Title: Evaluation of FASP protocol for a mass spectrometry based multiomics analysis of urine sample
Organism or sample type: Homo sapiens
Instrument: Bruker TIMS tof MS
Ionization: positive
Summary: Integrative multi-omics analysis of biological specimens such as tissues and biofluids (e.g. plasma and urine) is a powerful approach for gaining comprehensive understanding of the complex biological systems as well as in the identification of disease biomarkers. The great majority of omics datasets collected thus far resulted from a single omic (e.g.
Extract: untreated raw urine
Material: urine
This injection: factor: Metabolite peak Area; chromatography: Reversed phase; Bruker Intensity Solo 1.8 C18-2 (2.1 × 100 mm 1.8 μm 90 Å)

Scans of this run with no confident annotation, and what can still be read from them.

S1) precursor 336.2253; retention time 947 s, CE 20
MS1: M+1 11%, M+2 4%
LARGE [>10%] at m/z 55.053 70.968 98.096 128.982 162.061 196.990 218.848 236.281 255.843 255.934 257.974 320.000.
Low-mass fragments fit 98.096 C6H12N+, 55.053 C4H7+. Formula: undetermined. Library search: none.

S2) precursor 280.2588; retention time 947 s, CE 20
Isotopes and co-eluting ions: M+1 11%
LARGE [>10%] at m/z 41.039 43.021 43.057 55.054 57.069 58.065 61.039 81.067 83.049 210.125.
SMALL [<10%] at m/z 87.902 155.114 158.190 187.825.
Low-mass fragments fit 158.190 C10H24N+, 58.065 C3H8N+, 57.069 C4H9+, 55.054 C4H7+, 41.039 C3H5+. Formula: undetermined. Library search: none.

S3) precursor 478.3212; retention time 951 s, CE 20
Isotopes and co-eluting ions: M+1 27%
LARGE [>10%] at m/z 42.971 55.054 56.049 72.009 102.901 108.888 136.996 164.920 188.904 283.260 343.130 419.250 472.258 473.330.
Precursor loses C3H9N to 419.250. Low-mass fragments fit 72.009 C2H2NO2+, 56.049 C3H6N+, 55.054 C4H7+. Formula: undetermined. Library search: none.

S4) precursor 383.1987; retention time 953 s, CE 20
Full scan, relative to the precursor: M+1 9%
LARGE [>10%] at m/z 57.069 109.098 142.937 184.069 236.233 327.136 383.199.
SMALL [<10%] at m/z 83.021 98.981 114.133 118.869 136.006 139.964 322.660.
Precursor loses C4H8 to 327.136. Low-mass fragments fit 57.069 C4H9+. Formula: undetermined. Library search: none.

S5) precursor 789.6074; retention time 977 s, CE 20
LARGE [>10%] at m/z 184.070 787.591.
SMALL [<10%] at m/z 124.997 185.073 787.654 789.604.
Best ion formula, uncertain: C43H86N2O8P+. Another ion of the same compound would help confirm this. The spectrum may be mixed.

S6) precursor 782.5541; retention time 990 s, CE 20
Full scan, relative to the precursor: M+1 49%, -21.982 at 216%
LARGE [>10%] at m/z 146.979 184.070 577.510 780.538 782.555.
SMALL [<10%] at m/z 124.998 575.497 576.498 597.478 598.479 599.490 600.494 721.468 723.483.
Best ion formula, uncertain: C42H80NNaO8P+. The selected precursor is its M+2 isotope peak.

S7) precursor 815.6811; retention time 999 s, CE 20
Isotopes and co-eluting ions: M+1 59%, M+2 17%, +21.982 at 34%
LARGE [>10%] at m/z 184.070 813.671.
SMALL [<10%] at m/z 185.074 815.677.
Probably SM 42:2;O2, C47H93N2O6P, as [M+H]+. The selected precursor is its M+2 isotope peak.

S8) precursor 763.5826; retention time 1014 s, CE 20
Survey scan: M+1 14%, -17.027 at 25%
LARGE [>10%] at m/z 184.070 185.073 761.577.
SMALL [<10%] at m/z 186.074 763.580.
Best ion formula, uncertain: C41H84N2O8P+. Another ion of the same compound would help confirm this.

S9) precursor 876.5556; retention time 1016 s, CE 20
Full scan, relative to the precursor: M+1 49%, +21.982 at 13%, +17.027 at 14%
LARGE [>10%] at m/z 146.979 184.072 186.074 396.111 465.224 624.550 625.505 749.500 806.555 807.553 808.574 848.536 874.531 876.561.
Formula: undetermined. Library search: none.

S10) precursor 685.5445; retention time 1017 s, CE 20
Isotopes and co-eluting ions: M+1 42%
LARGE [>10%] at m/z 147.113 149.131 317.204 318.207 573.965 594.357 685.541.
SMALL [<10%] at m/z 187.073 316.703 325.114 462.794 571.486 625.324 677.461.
C45H74NaO3+; most likely C45H74O3 as [M+Na]+. No structure assigned. A better scan would help confirm this.

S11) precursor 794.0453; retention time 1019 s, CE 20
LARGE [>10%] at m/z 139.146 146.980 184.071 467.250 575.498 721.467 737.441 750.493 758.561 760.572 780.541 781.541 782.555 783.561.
Low-mass fragments fit 139.146 C10H19+. Formula: undetermined. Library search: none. The spectrum may be mixed.

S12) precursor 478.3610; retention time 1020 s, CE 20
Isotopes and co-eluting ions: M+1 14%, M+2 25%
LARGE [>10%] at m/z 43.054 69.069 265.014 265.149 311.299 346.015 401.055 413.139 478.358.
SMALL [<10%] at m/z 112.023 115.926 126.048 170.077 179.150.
Low-mass fragments fit 69.069 C5H9+, 43.054 C3H7+. Formula: undetermined. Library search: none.

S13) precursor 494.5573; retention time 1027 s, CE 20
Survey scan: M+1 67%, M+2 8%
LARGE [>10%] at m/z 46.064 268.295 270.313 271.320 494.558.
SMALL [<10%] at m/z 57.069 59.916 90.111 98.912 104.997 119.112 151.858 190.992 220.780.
Best ion formula, uncertain: C34H72N+. A better scan would help confirm this.
Structure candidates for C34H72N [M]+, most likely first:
Dihexadecyldimethylammonium, CCCCCCCCCCCCCCCC[N+](C)(C)CCCCCCCCCCCCCCCC, p=0.17
other, p=0.83

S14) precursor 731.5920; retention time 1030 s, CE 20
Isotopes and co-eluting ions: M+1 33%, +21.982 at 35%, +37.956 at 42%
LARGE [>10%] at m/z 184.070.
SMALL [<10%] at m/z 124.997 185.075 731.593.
Best ion formula, uncertain: C41H84N2O6P+. A better scan would help confirm this.

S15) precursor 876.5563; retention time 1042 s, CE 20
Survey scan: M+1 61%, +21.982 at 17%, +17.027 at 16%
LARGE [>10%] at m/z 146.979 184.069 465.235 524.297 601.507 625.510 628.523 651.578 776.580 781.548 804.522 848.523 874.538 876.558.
Precursor loses C2H4 to 848.523. Formula: undetermined. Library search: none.

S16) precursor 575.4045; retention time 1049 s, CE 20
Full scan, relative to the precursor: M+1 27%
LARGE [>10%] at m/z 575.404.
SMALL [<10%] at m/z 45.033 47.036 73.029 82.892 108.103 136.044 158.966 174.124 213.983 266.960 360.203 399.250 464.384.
Low-mass fragments fit 73.029 C3H5O2+, 45.033 C2H5O+. Formula: undetermined. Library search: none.

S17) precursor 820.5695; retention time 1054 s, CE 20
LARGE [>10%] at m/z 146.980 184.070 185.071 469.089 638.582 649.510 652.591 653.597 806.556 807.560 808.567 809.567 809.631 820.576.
Formula: undetermined. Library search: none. The spectrum may be mixed.

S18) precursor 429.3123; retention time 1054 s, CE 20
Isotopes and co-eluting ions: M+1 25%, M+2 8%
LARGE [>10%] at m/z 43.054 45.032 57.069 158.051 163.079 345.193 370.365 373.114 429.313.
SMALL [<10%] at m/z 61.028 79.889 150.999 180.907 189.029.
Low-mass fragments fit 61.028 C2H5O2+, 57.069 C4H9+, 45.032 C2H5O+, 43.054 C3H7+. Formula: undetermined. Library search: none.

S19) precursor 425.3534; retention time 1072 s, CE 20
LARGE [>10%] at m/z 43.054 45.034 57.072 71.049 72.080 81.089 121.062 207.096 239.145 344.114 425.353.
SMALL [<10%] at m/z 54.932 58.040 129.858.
Low-mass fragments fit 72.080 C4H10N+, 45.034 C2H5O+, 43.054 C3H7+. Formula: undetermined. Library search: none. The spectrum may be mixed.

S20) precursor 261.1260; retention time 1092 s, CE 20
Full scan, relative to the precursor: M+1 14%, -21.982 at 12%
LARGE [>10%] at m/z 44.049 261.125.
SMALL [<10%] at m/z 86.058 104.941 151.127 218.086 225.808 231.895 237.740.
Low-mass fragments fit 86.058 C4H8NO+, 44.049 C2H6N+. Formula: undetermined. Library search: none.

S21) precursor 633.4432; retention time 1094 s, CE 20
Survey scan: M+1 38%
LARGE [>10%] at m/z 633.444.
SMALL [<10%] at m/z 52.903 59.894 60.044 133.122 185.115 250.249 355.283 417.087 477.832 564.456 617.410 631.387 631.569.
Low-mass fragments fit 133.122 C7H17O2+, 60.044 C2H6NO+. Formula: undetermined. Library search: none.

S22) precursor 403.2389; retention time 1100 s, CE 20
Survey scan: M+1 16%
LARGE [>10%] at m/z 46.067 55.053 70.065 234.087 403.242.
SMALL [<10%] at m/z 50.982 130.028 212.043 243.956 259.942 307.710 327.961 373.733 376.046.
Low-mass fragments fit 70.065 C4H8N+, 55.053 C4H7+, 46.067 C2H8N+. Commonly read as 70.065 (proline immonium), though other structures fit. Formula: undetermined. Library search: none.

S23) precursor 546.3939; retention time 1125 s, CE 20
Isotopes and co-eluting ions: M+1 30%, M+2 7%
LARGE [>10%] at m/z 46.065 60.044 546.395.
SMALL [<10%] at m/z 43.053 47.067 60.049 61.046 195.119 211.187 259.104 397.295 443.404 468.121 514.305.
Low-mass fragments fit 60.044 C2H6NO+, 46.065 C2H8N+, 43.053 C3H7+. Formula: undetermined. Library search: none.

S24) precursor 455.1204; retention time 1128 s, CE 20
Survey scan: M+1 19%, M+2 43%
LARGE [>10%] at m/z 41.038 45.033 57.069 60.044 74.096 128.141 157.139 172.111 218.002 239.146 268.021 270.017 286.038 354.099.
Low-mass fragments fit 74.096 C4H12N+, 60.044 C2H6NO+, 57.069 C4H9+, 45.033 C2H5O+, 41.038 C3H5+. Formula candidates: C18H23N4O8S+, score 0.11. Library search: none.

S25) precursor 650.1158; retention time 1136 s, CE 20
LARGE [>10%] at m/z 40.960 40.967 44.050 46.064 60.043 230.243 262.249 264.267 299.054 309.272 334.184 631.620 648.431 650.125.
Low-mass fragments fit 60.043 C2H6NO+, 46.064 C2H8N+, 44.050 C2H6N+. Formula: undetermined. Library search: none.

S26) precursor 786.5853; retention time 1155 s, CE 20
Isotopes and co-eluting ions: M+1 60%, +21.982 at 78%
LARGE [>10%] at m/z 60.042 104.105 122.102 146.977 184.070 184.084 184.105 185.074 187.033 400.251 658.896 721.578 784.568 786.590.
A weak lead: PC 36:3, C44H82NO8P, [M+H]+. The selected precursor is its M+2 isotope peak.

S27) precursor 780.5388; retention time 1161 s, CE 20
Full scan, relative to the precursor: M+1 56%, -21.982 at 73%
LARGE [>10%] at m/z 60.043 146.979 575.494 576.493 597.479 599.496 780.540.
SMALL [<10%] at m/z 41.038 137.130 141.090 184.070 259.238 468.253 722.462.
Best ion formula, uncertain: C42H80NNaO8P+. Class: Glycerophospholipids. A better scan would help confirm this.

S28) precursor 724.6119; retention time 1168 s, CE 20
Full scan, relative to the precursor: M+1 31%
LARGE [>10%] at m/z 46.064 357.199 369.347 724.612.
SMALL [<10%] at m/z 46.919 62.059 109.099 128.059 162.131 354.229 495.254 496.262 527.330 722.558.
Low-mass fragments fit 62.059 C2H8NO+, 46.064 C2H8N+. Formula: undetermined. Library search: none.

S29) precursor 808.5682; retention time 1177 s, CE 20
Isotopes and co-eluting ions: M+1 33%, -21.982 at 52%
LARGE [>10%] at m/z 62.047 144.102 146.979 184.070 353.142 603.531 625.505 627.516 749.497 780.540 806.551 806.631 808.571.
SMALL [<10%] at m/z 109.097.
Precursor loses C2H4 to 780.540, C3H9N to 749.497. Formula: undetermined. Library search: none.
